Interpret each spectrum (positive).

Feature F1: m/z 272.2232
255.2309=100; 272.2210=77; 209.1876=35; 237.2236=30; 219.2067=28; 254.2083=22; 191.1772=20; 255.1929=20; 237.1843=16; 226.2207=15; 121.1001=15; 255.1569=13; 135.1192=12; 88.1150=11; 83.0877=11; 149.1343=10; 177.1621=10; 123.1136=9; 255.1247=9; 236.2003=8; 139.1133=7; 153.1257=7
Tentative composition C15H30NO3+. This ion alone may not settle the call. Much of the strong signal is not assigned to this ion. Elutes at 4.1 min.

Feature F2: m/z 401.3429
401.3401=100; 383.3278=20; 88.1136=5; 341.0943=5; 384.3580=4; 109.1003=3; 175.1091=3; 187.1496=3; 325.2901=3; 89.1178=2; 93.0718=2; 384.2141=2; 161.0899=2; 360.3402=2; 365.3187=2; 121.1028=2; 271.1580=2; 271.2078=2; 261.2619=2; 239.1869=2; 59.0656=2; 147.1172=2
Composition C27H45O2+; not identified further. Elutes at 4.1 min.

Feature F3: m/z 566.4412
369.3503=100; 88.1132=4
[M+NH4]+ of C33H56O6; a weak lead is cholesteryl galactoside, CC(C)CCCC(C)C1CCC2C3CC=C4CC(OC5OC(CO)C(O)C(O)C5O)CCC4(C)C3CCC12C or something close to it. Class: Steroids and steroid derivatives. Estimated probability 0.64. Elutes at 4.1 min.
Ranked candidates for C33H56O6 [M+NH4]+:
  cholesteryl galactoside, CC(C)CCCC(C)C1CCC2C3CC=C4CC(OC5OC(CO)C(O)C(O)C5O)CCC4(C)C3CCC12C, p=64%
  something else, p=36%
Peak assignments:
  369.3503 C27H45+ loss of C6H15NO6

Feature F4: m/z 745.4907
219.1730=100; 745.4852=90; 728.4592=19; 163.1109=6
Tentatively CC(C)(C)c1cc(Cn2c(=O)n(Cc3cc(C(C)(C)C)c(O)c(C(C)(C)C)c3)c(=O)n(Cc3cc(C(C)(C)C)c(O)c(C(C)(C)C)c3)c2=O)ccc1O (C44H61N3O6, [M+NH4]+). Class: Benzene and substituted derivatives. Estimated probability 0.67. Elutes at 4.1 min.
Ranked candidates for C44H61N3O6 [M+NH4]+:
  CC(C)(C)c1cc(Cn2c(=O)n(Cc3cc(C(C)(C)C)c(O)c(C(C)(C)C)c3)c(=O)n(Cc3cc(C(C)(C)C)c(O)c(C(C)(C)C)c3)c2=O)ccc1O, p=67%
  something else, p=33%
Peak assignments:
  745.4852 C44H65N4O6+ precursor
  728.4592 C44H62N3O6+ loss of NH3
  163.1109 C11H15O+

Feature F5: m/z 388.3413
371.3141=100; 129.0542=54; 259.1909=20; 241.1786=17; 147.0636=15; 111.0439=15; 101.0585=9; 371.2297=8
Likely Di(2-ethylhexyl) adipate, CCCCC(CC)COC(=O)CCCCC(=O)OCC(CC)CCCC (C22H42O4, [M+NH4]+). Class: Fatty Acyls. Estimated probability 0.85. Elutes at 4.2 min.
Ranked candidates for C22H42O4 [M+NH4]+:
  Di(2-ethylhexyl) adipate, CCCCC(CC)COC(=O)CCCCC(=O)OCC(CC)CCCC, p=85%
  Dioctyl adipate, CCCCCCCCOC(=O)CCCCC(=O)OCCCCCCCC, p=7%
  something else, p=8%
Peak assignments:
  371.3141 C22H43O4+ loss of NH3
  259.1909 C14H27O4+ from *OC(=O)CCCCC(=O)OCC(CC)CCCC
  129.0542 C6H9O3+
  111.0439 C6H7O2+

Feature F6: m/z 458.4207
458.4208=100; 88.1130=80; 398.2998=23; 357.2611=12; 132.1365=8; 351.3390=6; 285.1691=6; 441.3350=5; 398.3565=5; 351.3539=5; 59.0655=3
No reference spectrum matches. Tentative formulas, best first: C27H56NO4+ 0.12. Fragments with one fitting formula: 88.1130 C5H14N+. Elutes at 4.2 min.

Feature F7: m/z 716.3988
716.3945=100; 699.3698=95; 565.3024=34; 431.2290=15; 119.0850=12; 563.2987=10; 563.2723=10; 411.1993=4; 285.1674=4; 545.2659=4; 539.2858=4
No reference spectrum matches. Tentative formulas, best first: C31H62N3O13S+ 0.10. Losses from the precursor: NH3 to 699.3698. Elutes at 4.2 min.

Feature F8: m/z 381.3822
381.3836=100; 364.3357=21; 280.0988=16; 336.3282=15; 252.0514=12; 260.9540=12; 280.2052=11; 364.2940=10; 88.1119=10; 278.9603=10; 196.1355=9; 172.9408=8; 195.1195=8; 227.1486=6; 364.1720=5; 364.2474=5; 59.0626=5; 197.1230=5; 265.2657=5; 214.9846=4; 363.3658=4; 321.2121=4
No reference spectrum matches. No confident formula. Fragments with one fitting formula: 88.1119 C5H14N+. Elutes at 4.2 min.

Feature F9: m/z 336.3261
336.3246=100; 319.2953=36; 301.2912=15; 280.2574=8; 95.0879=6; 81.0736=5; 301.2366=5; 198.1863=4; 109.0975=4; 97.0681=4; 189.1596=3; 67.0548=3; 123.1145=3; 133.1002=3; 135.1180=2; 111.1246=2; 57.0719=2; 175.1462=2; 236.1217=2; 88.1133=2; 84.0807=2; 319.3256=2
Composition C22H42NO+; not identified further. This scan alone may not settle the call. Elutes at 4.2 min.

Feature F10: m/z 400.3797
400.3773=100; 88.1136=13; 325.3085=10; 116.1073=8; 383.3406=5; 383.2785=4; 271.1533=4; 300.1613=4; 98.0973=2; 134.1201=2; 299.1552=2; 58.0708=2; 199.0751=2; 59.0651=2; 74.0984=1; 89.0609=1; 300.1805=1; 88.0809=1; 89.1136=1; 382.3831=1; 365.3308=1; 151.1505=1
Ion C24H50NO3+, likely [M+H]+ of C24H49NO3; structure open. Elutes at 4.3 min.

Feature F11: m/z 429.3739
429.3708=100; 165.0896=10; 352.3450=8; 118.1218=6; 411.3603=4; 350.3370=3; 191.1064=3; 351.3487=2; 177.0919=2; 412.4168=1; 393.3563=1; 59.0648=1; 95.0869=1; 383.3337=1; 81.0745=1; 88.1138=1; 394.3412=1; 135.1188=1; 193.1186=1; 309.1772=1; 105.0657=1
Tentative composition C29H49O2+. Elutes at 4.3 min.

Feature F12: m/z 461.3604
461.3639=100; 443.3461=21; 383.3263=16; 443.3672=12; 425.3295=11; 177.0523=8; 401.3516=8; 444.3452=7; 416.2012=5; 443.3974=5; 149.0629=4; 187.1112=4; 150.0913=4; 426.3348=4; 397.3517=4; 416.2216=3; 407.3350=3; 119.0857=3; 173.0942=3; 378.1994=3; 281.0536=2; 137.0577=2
Composition C29H49O4+; not identified further. This scan alone may not settle the call. Elutes at 4.3 min.

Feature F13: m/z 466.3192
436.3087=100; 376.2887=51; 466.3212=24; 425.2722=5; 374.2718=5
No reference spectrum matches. Tentative formulas, best first: C23H48NO6S+ 0.43. Losses from the precursor: CH2O to 436.3087. Elutes at 4.3 min.

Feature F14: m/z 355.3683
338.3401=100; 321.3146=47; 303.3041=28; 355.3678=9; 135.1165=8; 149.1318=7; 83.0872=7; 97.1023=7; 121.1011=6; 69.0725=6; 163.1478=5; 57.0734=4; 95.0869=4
Tentative composition C22H47N2O+. Estimated probability 0.81. Elutes at 4.4 min.
Peak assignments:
  355.3678 C22H47N2O+ precursor
  338.3401 C22H44NO+ loss of NH3
  163.1478 C12H19+ loss of C10H28N2O
  149.1318 C11H17+
  135.1165 C10H15+
  121.1011 C9H13+
  97.1023 C7H13+

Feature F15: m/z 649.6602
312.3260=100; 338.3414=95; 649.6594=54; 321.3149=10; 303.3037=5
Tentative composition C42H85N2O2+. Estimated probability 0.62. Elutes at 4.4 min.
Peak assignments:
  649.6594 C42H85N2O2+ precursor
  338.3414 C22H44NO+
  321.3149 C22H41O+
  312.3260 C20H42NO+
  303.3037 C22H39+

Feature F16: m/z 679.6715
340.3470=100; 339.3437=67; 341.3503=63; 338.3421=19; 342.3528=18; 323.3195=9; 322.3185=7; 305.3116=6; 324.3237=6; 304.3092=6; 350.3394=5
Tentative composition C43H87N2O3+. This scan alone may not settle the call. Estimated probability 0.70. Elutes at 4.4 min.
Peak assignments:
  350.3394 C23H44NO+
  341.3503 C21H45N2O+
  338.3421 C22H44NO+
  324.3237 C21H42NO+

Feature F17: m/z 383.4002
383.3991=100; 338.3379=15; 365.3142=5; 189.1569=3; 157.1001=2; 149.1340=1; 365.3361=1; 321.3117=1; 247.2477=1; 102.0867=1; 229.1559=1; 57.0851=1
Tentative composition C24H51N2O+. Elutes at 4.4 min.

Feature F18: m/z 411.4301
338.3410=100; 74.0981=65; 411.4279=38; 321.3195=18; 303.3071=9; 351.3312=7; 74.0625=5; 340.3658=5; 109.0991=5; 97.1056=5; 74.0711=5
Tentative composition C26H55N2O+. Estimated probability 0.72. Elutes at 4.4 min.
Peak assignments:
  411.4279 C26H55N2O+ precursor
  338.3410 C22H44NO+ loss of C4H11N

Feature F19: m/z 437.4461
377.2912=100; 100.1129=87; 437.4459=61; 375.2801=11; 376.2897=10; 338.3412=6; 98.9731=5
Ion C28H57N2O+, likely [M+H]+ of C28H56N2O; structure open. Elutes at 4.4 min.

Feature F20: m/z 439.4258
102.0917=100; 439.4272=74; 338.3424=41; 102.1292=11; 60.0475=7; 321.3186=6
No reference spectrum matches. Tentative formulas, best first: C27H55N2O2+ 0.54. If right, neutral C27H54N2O2, [M+H]+. Assuming C27H55N2O2+: fragment formulas: 338.3424 C22H44NO+, 102.0917 C5H12NO+. Elutes at 4.4 min.

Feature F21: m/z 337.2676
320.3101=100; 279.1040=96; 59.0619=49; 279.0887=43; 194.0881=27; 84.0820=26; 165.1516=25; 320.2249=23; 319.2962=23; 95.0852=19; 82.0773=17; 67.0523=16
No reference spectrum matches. No confident formula. Fragments with one fitting formula: 95.0852 C7H11+, 84.0820 C5H10N+. Commonly read as 84.0820 (lysine or pipecolate immonium), though other structures fit. Elutes at 4.5 min.

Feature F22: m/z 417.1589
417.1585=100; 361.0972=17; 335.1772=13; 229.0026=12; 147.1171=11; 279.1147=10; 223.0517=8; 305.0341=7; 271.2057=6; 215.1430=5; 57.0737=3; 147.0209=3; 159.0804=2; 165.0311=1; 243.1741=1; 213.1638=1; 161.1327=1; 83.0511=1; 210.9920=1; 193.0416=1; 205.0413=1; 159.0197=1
Likely CC(C)(C)c1ccc(OP2OCC3(COP(O)OC3)CO2)c(C(C)(C)C)c1 (C19H30O6P2, [M+H]+). Class: Benzene and substituted derivatives. Estimated probability 0.79. Elutes at 4.5 min.
Ranked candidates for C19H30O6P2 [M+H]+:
  CC(C)(C)c1ccc(OP2OCC3(COP(O)OC3)CO2)c(C(C)(C)C)c1, p=79%
  something else, p=21%
Peak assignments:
  417.1585 C19H31O6P2+ precursor
  361.0972 C15H23O6P2+ loss of C4H8
  335.1772 C19H28O3P+ loss of H3O3P
  305.0341 C11H15O6P2+ loss of C8H16
  279.1147 C15H20O3P+ loss of C4H11O3P
  243.1741 C17H23O+ loss of C2H8O5P2
  229.0026 C5H11O6P2+ from *OP1OCC2(COP(O)OC2)CO1
  223.0517 C11H12O3P+ loss of C8H19O3P
  215.1430 C15H19O+
  213.1638 C16H21+
  210.9920 C5H9O5P2+ from *P1OCC2(CO1)COP(O)OC2
  161.1327 C12H17+
  159.0804 C11H11O+
  159.0197 C6H8O3P+
  147.1171 C11H15+
  147.0209 C5H8O3P+

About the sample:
Run type: pooled QC
Data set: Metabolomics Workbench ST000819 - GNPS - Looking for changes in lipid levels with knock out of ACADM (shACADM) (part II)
Tags: Metabolomics Workbench, ST000819, MS analysis
Repository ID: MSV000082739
